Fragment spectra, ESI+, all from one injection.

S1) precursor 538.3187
126.025=0.777
145.103=0.342 = C8H17S+
157.101=0.290 = C12H13+
159.120=0.559 = C9H19S+
173.133=0.265 = C13H17+
187.150=0.296 = C11H23S+
199.151=0.394 = C12H23S+
201.166=0.280 = C12H25S+
213.165=0.754
227.177=0.399 = C17H23+
236.059=0.347 = C8H14NO5S+
241.195=0.290 = C18H25+
248.096=0.375 = C10H18NO4S+
250.111=0.478 = C10H20NO4S+
253.196=0.784
254.198=0.281
255.209=1.000 = C19H27+
377.281=0.304 = C27H37O+ loss of C2H11NO5S
379.299=0.456
395.292=0.454 = C27H39O2+ loss of C2H9NO4S
504.310=0.555
520.309=0.739 = C29H46NO5S+ loss of H2O
Which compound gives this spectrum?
Tentative composition C29H48NO6S+. Confidence 0.65. tR 274 s.

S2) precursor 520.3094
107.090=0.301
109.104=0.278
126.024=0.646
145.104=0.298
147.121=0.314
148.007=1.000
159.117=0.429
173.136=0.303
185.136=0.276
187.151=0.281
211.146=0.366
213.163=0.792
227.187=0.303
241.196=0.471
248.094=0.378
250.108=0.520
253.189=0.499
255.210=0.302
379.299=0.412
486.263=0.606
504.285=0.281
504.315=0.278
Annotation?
Fragments with one fitting formula: 159.117 C12H15+. tR 275 s.

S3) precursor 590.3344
126.026=0.392
209.131=0.300 = C16H17+
220.063=0.320 = C8H14NO4S+
223.147=0.218 = C17H19+
236.059=0.155 = C8H14NO5S+
238.073=0.548 = C8H16NO5S+
248.097=0.345 = C10H18NO4S+
249.164=0.242 = C19H21+
250.114=0.205
251.179=1.000 = C19H23+
252.187=0.236
253.193=0.518 = C19H25+
265.169=0.156
269.188=0.381 = C19H25O+
271.201=0.406
287.205=0.178 = C16H31O2S+
375.266=0.334 = C27H35O+
393.274=0.556
500.278=0.720
501.286=0.204 = C26H45O7S+ loss of C3H7NO2
518.290=0.437
519.297=0.160 = C26H47O8S+ loss of C3H5NO
Identity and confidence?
Tentative composition C29H52NO9S+. Confidence 0.56. tR 219 s.

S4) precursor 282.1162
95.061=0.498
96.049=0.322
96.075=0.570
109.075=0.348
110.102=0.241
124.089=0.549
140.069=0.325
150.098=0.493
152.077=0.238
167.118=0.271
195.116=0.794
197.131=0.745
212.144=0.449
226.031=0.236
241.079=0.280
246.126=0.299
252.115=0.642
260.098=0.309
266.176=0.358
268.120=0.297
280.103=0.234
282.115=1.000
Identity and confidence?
Fragments with one fitting formula: 95.061 C5H7N2+. tR 214 s.

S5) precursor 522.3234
126.026=0.654
145.103=0.825 = C8H17S+
147.120=0.277 = C8H19S+
159.120=0.677 = C9H19S+
171.120=0.338 = C10H19S+
173.137=0.377 = C10H21S+
185.135=0.258 = C11H21S+
187.153=0.258 = C11H23S+
199.151=0.452 = C12H23S+
201.167=0.211 = C12H25S+
213.160=0.287
227.182=0.427 = C14H27S+
241.195=0.399 = C18H25+
250.109=0.355
253.197=0.488 = C16H29S+
255.213=0.480 = C16H31S+
269.186=0.224
379.301=0.780
380.301=0.220 = C23H42NOS+ loss of C6H6O4
397.307=0.253 = C27H41O2+ loss of C2H7NO3S
504.308=1.000
505.320=0.270
Annotation?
C29H48NO5S+; most likely C29H51NO7S as [M+H-2H2O]+. No structure assigned. Class: Steroids and steroid derivatives. Confidence 0.85. tR 285 s.
Ranked candidates for C29H51NO7S [M+H-2H2O]+: 0.45 CC(CCCC(C)C1CCC2C3C(O)CC4CC(O)CCC4(C)C3CC(O)C12C)C(=O)NCCS(=O)(=O)O | 0.55 something else

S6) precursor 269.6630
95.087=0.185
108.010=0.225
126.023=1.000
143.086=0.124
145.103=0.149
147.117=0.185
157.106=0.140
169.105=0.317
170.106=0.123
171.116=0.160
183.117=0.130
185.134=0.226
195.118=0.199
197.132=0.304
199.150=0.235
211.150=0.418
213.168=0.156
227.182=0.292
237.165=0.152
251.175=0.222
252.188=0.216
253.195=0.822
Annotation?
Not annotated. tR 269 s.

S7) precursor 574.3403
126.025=0.820
145.103=0.252 = C8H17S+
157.104=0.209 = C9H17S+
159.119=0.241 = C9H19S+
197.131=0.187 = C15H17+
209.132=0.183 = C16H17+
211.150=0.289 = C13H23S+
220.066=0.433
238.075=0.541 = C8H16NO5S+
248.097=0.514 = C10H18NO4S+
250.112=0.234 = C10H20NO4S+
251.180=0.555 = C19H23+
253.195=1.000 = C19H25+
254.198=0.182
255.214=0.433 = C16H31S+
271.205=0.548 = C19H27O+
377.281=0.520 = C27H37O+ loss of C2H15NO7S
378.282=0.219
395.292=0.420 = C27H39O2+ loss of C2H13NO6S
502.296=0.896 = C29H44NO4S+ loss of H8O4
503.304=0.299 = C26H47O7S+ loss of C3H5NO
520.304=0.253
Identity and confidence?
[M+H]+ of C29H51NO8S; probably CC(CCC(O)C(C)C(=O)NCCS(=O)(=O)O)C1CCC2C3C(O)CC4CC(O)CCC4(C)C3CC(O)C12C or a near isomer. Class: Steroids and steroid derivatives. A better scan would help confirm this. Confidence 0.88. tR 230 s.
Ranked candidates for C29H51NO8S [M+H]+: 0.27 CC(CCC(O)C(C)C(=O)NCCS(=O)(=O)O)C1CCC2C3C(O)CC4CC(O)CCC4(C)C3CC(O)C12C | 0.73 something else

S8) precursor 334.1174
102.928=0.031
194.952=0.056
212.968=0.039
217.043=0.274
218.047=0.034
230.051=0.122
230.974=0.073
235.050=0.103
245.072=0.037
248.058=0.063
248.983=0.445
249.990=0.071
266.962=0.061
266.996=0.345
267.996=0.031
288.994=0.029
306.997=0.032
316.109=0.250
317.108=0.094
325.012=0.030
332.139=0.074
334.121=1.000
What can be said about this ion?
Composition C16H17FN3O4+; not identified further. A better scan would help confirm this. tR 209 s.

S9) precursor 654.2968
126.024=0.353
145.105=0.164 = C8H17S+
211.148=0.157 = C16H19+
225.165=0.164
236.058=0.196
238.072=0.200
248.098=0.146
250.114=0.146
251.185=0.168 = C12H27O5+
253.196=0.497
254.195=0.145 = C15H28NS+
255.210=0.465 = C19H27+
377.286=0.637
378.288=0.206
393.277=0.291 = C27H37O2+
394.279=0.138
395.294=0.427
502.296=1.000
503.298=0.237
518.292=0.214
520.308=0.448
521.312=0.244 = C26H49O8S+ loss of C3H3NO3S
What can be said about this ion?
C29H52NO11S2+; most likely C29H51NO11S2 as [M+H]+. No structure assigned. Class: Steroids and steroid derivatives. Confidence 0.82. tR 231 s.
Ranked candidates for C29H51NO11S2 [M+H]+: 0.10 CC(CCC(O)C(C)C1CCC2C3C(O)CC4CC(OS(=O)(=O)O)CCC4(C)C3CC(O)C12C)C(=O)NCCS(=O)(=O)O (in silico) | 0.07 CC(CCC(O)C(C)C(=O)NCCS(=O)(=O)O)C1CCC2C3C(OS(=O)(=O)O)CC4CC(O)CCC4(C)C3CC(O)C12C (in silico) | 0.83 something else

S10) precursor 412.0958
114.068=0.024
231.059=0.045
314.129=0.145 = C17H17FN3O2+ loss of H2O4S
315.136=0.041
332.140=1.000 = C17H19FN3O3+ (piece *N1CCN(c2cc3c(cc2F)c(=O)c(C(=O)O)cn3C2CC2)CC1)
333.144=0.187
334.143=0.021
Identity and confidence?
[M+H]+ of C17H18FN3O6S, probably sulfociprofloxacin, O=C(O)c1cn(C2CC2)c2cc(N3CCN(S(=O)(=O)O)CC3)c(F)cc2c1=O. Confidence 0.77. tR 203 s.
Ranked candidates for C17H18FN3O6S [M+H]+: 0.77 sulfociprofloxacin, O=C(O)c1cn(C2CC2)c2cc(N3CCN(S(=O)(=O)O)CC3)c(F)cc2c1=O | 0.23 something else

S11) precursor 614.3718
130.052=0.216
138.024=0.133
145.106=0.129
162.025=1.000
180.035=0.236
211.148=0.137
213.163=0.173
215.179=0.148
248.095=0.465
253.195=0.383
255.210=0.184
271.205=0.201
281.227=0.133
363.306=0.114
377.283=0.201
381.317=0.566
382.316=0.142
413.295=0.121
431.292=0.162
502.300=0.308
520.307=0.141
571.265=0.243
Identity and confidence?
Tentative composition C32H54NO10+. What was isolated is the M+2 isotope of that ion. tR 278 s.

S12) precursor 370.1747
227.083=0.054
227.120=0.053 = C14H15N2O+ loss of C6H9NO3
239.119=0.060 = C15H15N2O+ loss of C5H9NO3
240.086=0.060
241.098=0.065 = C14H13N2O2+ loss of C6H11NO2
243.115=0.102 = C19H15+ loss of CH9N3O4
255.113=0.547 = C15H15N2O2+ loss of C5H9NO2
256.117=0.058
257.128=0.064 = C15H17N2O2+ loss of C5H7NO2
282.161=0.051 = C17H20N3O+ loss of C3H4O3
283.114=0.047
293.128=0.052 = C18H17N2O2+ loss of C2H7NO2
297.126=0.113
298.122=0.076
301.116=0.109 = C16H17N2O4+ loss of C4H7N
307.138=0.047
311.149=0.052
324.160=0.053
325.157=0.255 = C19H21N2O3+ loss of CH3NO
342.177=0.063
353.153=0.059
370.175=1.000 = precursor
Annotation?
Tentative composition C20H24N3O4+. Confidence 0.54. tR 255 s.

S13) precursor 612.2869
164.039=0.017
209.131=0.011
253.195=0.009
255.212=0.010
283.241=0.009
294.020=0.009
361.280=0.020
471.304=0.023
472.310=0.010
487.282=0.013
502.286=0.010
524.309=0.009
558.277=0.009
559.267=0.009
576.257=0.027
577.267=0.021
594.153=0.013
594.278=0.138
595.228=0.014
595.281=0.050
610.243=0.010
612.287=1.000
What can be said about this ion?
Precursor loses H2O to 594.278. Tentative formulas, best first: C36H39FN3O5+ (score 0.33, explains 88%); C33H40F2N3O6+ (score 0.33, explains 88%); C35H42F3NO3P+ (score 0.33, explains 88%). tR 263 s.

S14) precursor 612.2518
126.024=0.227
199.150=0.072
208.066=0.146
209.136=0.077
211.150=0.097
223.151=0.068 = C14H23S+
225.165=0.135
227.146=0.172 = C13H23OS+
235.148=0.080 = C18H19+
253.160=0.121
317.228=0.358
318.230=0.082
335.236=1.000 = C24H31O+
336.241=0.293
353.246=0.370 = C24H33O2+
354.251=0.127
448.253=0.081
460.249=0.718
461.253=0.227
478.262=0.638
479.263=0.199
496.270=0.083
Best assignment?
Tentative composition C26H46NO11S2+. This ion alone may not settle the call. Confidence 0.79. tR 200 s.

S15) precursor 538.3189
126.025=0.235
145.104=0.243 = C8H17S+
147.119=0.163 = C8H19S+
157.101=0.243 = C12H13+
159.116=0.251 = C12H15+
171.118=0.148 = C13H15+
185.119=0.143
187.151=0.155 = C11H23S+
209.137=0.176
211.146=0.276 = C16H19+
225.165=0.232
239.178=0.141 = C18H23+
248.094=0.330 = C10H18NO4S+
251.174=0.228
253.195=0.896 = C19H25+
254.196=0.262
255.212=1.000
256.215=0.262
271.204=0.369 = C19H27O+
377.282=0.382 = C27H37O+ loss of C2H11NO5S
502.301=0.416 = C29H44NO4S+ loss of 2 H2O
503.288=0.145
Which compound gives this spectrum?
Composition C29H48NO6S+; not identified further. A better scan would help confirm this. Confidence 0.95. tR 244 s.

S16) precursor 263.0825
135.010=0.018
136.054=0.012
144.993=0.019
149.046=0.020
149.057=0.020
163.004=0.020
169.082=0.018
177.085=0.075
181.014=0.022
189.085=0.058
194.051=0.021
200.074=0.016
203.065=0.019
204.034=0.311
205.040=0.064
217.047=0.017
217.077=0.137 = C12H10FN2O+ loss of CH2O2
222.046=0.204
223.048=0.045
245.073=0.254 = C13H10FN2O2+ loss of H2O
246.075=0.043
263.082=1.000 = precursor
Best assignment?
C13H12FN2O3+; most likely C13H11FN2O3 as [M+H]+. No structure assigned. Class: Quinolines and derivatives. A better scan would help confirm this. Confidence 0.80. tR 212 s.
Ranked candidates for C13H11FN2O3 [M+H]+: 0.30 Nc1cc2c(cc1F)c(=O)c(C(=O)O)cn2C1CC1 | 0.70 something else

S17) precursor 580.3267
148.005=0.111 = C4H6NO3S+
255.211=0.021
455.312=1.000
456.312=0.294
457.317=0.049
504.314=0.020
526.294=0.056
What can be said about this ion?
C29H51NNaO7S+; most likely C29H51NO7S as [M+Na]+. No structure assigned. Class: Steroids and steroid derivatives. Confidence 0.84. tR 282 s.
Ranked candidates for C29H51NO7S [M+Na]+: 0.06 CC(CCCC(C)C1CCC2C3C(O)CC4CC(O)CCC4(C)C3CC(O)C12C)C(=O)NCCS(=O)(=O)O | 0.04 CC(CCCC(C)C1C(O)CC2C3C(O)CC4CC(O)CCC4(C)C3CCC21C)C(=O)NCCS(=O)(=O)O (in silico) | 0.03 CC(CCC(O)C(C)C1CCC2C3CCC4CC(O)CCC4(C)C3CC(O)C12C)C(=O)NCCS(=O)(=O)O (in silico) | 0.87 something else

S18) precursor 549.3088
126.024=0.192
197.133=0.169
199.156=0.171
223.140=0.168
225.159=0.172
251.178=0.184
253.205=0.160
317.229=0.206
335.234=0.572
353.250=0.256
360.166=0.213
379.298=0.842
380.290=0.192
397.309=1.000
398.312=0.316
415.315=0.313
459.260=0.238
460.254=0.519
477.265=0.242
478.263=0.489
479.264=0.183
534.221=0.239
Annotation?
Tentative composition C27H49O9S+. A better scan would help confirm this. Some main peaks are unassigned, so the spectrum may be mixed. tR 225 s.

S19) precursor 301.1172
170.094=0.083
182.102=0.117
184.099=0.087
185.109=0.096
187.092=0.106
196.073=0.090
210.088=0.164
211.092=0.113
212.087=0.185
212.104=0.192
213.090=0.102 = C14H13O2+ loss of C2H4N2O2
225.068=0.082 = C13H9N2O2+ loss of C3H8O2
227.085=0.438
227.119=0.586 = C14H15N2O+ loss of C2H2O3
228.120=0.251
238.083=0.102
239.082=0.095 = C14H11N2O2+ loss of C2H6O2
240.089=0.312
241.080=0.125
241.099=0.111 = C14H13N2O2+ loss of C2H4O2
255.113=1.000 = C15H15N2O2+ loss of CH2O2
256.113=0.179
Identity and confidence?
C16H17N2O4+; most likely C16H16N2O4 as [M+H]+. No structure assigned. Confidence 0.78. tR 219 s.

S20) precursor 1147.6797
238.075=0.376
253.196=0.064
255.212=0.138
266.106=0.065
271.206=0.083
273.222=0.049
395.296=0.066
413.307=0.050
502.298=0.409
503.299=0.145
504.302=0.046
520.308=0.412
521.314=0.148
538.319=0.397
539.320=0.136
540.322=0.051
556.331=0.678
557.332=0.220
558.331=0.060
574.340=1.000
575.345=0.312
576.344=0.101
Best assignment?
Composition C58H103N2O16S2+; not identified further. Some main peaks are unassigned, so the spectrum may be mixed. tR 265 s.

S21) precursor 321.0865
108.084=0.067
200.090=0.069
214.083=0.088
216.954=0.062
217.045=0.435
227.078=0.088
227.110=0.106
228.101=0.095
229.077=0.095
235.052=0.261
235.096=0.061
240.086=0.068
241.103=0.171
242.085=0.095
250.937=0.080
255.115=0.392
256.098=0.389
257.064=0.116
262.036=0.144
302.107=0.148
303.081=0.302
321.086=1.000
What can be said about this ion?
Tentative composition C15H14FN2O5+. A better scan would help confirm this. tR 213 s.

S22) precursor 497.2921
145.103=0.245 = C8H17S+
147.117=0.206 = C11H15+
157.104=0.156 = C9H17S+
159.117=0.259 = C12H15+
161.130=0.144
171.124=0.178
173.131=0.190 = C13H17+
185.131=0.151 = C14H17+
187.146=0.186 = C14H19+
213.163=0.339 = C16H21+
215.183=0.317 = C13H27S+
227.182=0.170 = C14H27S+
253.196=0.262
255.215=0.189 = C16H31S+
271.206=0.166
363.310=0.178
381.312=1.000
382.322=0.245
399.257=0.147 = C22H39O4S+ loss of C5H6O2
399.328=0.920 = C27H43O2+ loss of H2O4S
400.331=0.269
464.288=0.209
What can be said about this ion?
Composition C27H45O6S+; not identified further. Class: Steroids and steroid derivatives. Confidence 1.00. tR 280 s.

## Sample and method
Source given for the study: animalia
MS platform: maXis
Preparation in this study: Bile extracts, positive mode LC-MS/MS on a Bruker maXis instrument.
Method: positive mode LC-MS/MS, maXis
Material: bile
Project: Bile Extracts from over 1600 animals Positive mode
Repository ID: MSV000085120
